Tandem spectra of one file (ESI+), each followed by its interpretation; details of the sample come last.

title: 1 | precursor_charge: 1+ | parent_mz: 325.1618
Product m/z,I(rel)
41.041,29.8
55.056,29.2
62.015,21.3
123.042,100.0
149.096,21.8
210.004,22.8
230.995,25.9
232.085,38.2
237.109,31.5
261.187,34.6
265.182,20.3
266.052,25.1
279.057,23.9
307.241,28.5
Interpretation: No confident formula. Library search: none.

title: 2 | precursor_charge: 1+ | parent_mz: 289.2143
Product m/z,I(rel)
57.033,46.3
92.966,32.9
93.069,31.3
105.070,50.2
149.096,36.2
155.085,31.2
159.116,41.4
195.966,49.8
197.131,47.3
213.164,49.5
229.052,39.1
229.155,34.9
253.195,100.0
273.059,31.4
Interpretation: Ion formula probably C19H29O2+. Much of the strong signal is not assigned to this ion.

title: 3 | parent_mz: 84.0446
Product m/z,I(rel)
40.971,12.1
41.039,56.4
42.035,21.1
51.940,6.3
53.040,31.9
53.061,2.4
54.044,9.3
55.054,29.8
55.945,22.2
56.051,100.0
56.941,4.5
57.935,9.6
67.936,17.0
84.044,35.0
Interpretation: The ion is C4H6NO+. A better scan would help confirm this.

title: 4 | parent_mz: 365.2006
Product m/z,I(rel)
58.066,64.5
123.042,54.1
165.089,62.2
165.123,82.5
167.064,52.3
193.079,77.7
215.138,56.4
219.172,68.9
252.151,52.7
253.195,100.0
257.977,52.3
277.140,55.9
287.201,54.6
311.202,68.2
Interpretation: Small ions: 165.123 C6H17N2O3+. No confident formula. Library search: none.

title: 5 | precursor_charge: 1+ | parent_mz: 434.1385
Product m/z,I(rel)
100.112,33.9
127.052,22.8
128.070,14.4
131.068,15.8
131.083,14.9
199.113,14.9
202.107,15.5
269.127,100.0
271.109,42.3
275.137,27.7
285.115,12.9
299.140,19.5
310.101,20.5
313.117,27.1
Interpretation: Small ions: 100.112 C6H14N+. No confident formula. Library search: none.

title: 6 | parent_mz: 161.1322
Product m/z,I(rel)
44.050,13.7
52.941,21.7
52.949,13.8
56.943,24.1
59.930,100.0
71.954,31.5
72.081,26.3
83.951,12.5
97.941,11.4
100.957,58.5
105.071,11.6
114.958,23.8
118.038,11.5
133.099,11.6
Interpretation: Ion formula probably C12H17+. This spectrum alone may not be enough to confirm it. Much of the strong signal is not assigned to this ion.

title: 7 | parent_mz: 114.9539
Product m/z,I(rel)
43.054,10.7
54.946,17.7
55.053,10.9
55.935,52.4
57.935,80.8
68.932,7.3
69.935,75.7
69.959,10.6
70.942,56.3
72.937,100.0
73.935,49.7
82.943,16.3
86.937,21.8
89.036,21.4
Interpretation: Reads as inorganic or metal-containing ion.

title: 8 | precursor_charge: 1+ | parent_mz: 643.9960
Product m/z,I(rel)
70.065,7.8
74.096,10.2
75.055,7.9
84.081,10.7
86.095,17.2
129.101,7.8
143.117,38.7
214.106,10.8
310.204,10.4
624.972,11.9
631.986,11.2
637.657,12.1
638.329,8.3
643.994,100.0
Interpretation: Small ions: 84.081 C5H10N+, 75.055 C2H7N2O+, 74.096 C4H12N+, 70.065 C4H8N+. No confident formula. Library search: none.

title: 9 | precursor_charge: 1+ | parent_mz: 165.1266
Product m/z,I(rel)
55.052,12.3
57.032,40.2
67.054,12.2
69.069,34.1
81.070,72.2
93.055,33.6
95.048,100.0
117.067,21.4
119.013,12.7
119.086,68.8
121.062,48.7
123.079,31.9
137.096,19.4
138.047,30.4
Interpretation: The ion is C11H17O+.

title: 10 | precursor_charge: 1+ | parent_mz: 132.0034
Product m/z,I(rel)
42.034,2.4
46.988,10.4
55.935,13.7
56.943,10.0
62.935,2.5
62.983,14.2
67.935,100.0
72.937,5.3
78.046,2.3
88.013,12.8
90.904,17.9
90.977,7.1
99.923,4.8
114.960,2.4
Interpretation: Reads as inorganic or metal-containing ion.

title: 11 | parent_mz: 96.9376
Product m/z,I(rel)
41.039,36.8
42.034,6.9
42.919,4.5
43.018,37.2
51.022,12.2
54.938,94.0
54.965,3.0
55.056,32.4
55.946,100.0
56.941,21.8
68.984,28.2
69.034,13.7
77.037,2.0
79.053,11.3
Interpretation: Reads as inorganic or metal-containing ion.

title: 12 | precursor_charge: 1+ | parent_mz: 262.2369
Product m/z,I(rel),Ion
43.055,31.9,
56.050,59.3,C3H6N+
57.070,67.2,C4H9+
58.064,18.0,C3H8N+
74.059,35.0,
94.075,19.3,
98.097,97.9,C6H12N+
134.989,96.6,
144.094,17.5,
146.990,27.1,
150.009,15.5,
156.080,20.2,
214.216,100.0,C13H28NO+ (loss of CH4O2)
262.236,62.0,C14H32NO3+ (precursor)
Interpretation: Ion formula probably C14H32NO3+.
Candidates for C14H28O3 [M+NH4]+, with the chance of each: 2-hydroxymyristate, CCCCCCCCCCCCC(O)C(=O)O: 0.06; 2-hydroxyethyl dodecanoate, CCCCCCCCCCCC(=O)OCCO: 0.04; not listed: 0.90

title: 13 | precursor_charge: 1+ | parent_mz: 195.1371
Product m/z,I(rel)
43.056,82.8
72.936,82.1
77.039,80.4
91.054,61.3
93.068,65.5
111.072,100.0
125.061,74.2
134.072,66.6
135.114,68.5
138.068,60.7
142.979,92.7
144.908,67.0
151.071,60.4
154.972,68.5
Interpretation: Ion C12H19O2+, likely [M+H]+ of C12H18O2; structure open. Much of the strong signal is not assigned to this ion.

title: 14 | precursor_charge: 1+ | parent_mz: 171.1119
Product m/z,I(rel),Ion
41.040,17.6,
43.017,27.3,C2H3O+
44.050,58.6,C2H6N+
53.948,30.3,
55.055,15.1,C4H7+
69.069,45.8,C5H9+
86.096,100.0,C5H12N+ (loss of C3H3NO2)
92.967,12.9,
96.935,14.2,
97.937,51.6,
101.039,23.5,
128.032,13.0,
129.070,25.4,
141.069,12.9,
Interpretation: Ion formula probably C8H15N2O2+.

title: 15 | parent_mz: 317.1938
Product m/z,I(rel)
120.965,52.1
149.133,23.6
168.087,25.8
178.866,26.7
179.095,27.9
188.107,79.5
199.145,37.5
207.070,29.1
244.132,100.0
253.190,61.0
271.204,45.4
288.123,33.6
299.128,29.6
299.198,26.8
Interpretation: No confident formula. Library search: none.

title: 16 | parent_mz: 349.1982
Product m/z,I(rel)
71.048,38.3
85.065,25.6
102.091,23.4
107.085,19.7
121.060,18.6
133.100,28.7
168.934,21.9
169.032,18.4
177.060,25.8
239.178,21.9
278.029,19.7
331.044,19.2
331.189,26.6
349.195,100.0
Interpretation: Neutral losses: H2O to 331.189. Small ions: 107.085 C8H11+, 85.065 C5H9O+. No confident formula. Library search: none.

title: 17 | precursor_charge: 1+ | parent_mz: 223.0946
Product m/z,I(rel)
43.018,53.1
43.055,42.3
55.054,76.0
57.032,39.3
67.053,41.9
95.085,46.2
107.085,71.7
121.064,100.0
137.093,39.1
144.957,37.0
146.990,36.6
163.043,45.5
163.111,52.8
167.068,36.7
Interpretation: Small ions: 107.085 C8H11+, 95.085 C7H11+, 67.053 C5H7+, 55.054 C4H7+, 43.018 C2H3O+. No confident formula. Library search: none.

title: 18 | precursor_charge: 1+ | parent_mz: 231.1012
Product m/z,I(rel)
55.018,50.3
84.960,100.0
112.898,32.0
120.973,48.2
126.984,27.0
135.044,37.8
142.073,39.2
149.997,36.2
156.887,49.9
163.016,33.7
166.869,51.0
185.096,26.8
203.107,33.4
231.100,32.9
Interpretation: Ion formula probably C14H15O3+. Much of the strong signal is not assigned to this ion.

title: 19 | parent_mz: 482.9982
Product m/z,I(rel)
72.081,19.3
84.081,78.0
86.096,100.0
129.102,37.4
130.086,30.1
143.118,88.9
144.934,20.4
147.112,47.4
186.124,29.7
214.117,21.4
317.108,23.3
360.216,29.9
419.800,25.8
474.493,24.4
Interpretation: Small ions: 147.112 C6H15N2O2+, 143.118 C7H15N2O+, 86.096 C5H12N+, 84.081 C5H10N+, 72.081 C4H10N+. No confident formula. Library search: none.

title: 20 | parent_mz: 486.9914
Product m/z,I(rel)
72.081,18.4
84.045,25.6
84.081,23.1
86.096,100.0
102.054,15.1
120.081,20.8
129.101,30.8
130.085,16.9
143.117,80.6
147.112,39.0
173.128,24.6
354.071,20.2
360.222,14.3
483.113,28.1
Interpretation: Small ions: 147.112 C6H15N2O2+, 120.081 C8H10N+, 102.054 C4H8NO2+, 86.096 C5H12N+, 84.081 C5H10N+, 84.045 C4H6NO+, 72.081 C4H10N+. No confident formula. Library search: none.

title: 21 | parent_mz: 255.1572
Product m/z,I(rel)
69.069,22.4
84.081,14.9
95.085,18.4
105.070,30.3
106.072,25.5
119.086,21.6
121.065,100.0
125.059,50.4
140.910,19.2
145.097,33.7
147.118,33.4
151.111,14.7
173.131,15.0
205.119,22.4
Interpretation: Small ions: 121.065 C8H9O+, 95.085 C7H11+, 84.081 C5H10N+. No confident formula. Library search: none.

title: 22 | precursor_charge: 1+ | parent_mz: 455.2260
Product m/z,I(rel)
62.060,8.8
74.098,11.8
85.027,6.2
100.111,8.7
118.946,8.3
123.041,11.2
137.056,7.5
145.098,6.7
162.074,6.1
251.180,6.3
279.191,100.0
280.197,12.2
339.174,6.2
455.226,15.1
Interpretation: Small ions: 62.060 C2H8NO+. No confident formula. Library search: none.

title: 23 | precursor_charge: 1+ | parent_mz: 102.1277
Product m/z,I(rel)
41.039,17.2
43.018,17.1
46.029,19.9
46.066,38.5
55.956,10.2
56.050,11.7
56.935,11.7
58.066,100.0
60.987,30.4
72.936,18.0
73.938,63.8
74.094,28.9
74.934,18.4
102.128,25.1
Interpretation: Ion formula probably C6H16N+. This spectrum alone may not be enough to confirm it. Much of the strong signal is not assigned to this ion.

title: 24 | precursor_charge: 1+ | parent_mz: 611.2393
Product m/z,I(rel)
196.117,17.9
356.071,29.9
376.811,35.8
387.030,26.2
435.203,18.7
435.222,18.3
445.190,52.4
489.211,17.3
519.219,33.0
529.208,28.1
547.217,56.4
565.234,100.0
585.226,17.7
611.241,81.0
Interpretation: Neutral losses: CH2O2 to 565.234. No confident formula. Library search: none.

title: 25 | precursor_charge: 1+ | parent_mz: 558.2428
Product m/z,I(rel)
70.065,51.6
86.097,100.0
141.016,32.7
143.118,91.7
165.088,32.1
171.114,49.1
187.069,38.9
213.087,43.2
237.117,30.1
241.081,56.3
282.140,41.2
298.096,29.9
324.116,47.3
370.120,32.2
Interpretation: Small ions: 143.118 C7H15N2O+, 86.097 C5H12N+, 70.065 C4H8N+. No confident formula. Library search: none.

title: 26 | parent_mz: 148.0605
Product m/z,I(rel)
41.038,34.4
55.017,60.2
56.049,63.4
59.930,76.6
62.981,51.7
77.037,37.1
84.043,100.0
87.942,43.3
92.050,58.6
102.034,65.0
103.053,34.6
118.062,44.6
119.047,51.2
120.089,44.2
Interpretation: Small ions: 56.049 C3H6N+, 55.017 C3H3O+, 41.038 C3H5+. No confident formula. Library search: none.

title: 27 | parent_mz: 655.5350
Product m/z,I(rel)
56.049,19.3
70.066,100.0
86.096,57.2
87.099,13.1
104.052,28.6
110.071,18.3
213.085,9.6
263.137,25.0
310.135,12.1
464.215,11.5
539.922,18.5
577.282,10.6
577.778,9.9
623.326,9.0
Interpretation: Small ions: 86.096 C5H12N+, 70.066 C4H8N+, 56.049 C3H6N+. No confident formula. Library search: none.

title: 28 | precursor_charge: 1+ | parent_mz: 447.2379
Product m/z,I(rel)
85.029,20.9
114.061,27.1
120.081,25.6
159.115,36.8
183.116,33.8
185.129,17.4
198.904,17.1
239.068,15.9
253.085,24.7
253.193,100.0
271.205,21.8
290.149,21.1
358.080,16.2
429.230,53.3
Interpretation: Neutral losses: C6H8O6 to 271.205. Small ions: 120.081 C8H10N+, 85.029 C4H5O2+. No confident formula. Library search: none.

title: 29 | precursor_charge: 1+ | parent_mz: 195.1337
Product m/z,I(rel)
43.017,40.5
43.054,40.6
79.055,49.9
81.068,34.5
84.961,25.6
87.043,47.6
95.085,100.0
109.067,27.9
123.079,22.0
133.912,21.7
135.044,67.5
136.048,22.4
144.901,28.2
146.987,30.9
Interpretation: Small ions: 87.043 C4H7O2+, 43.054 C3H7+, 43.017 C2H3O+. No confident formula. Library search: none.

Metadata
Organism or sample type: Homo sapiens
Instrument: 6545 Q-TOF LC/MS
Study: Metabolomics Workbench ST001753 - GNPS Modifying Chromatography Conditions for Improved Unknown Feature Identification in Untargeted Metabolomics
